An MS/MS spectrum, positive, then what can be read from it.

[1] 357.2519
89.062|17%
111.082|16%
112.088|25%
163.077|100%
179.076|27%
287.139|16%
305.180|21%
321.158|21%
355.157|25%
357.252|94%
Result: Tentative formulas, best first: C17H33N4O4+, score 0.09. Observed at 165 s.

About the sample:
Species: Homo sapiens
MS platform: maXis
Preparation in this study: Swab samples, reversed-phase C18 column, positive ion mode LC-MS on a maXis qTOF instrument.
This injection: material: skin swab, navel; method: C18 column, positive mode, maXis
Study: Surferbiome Morocco
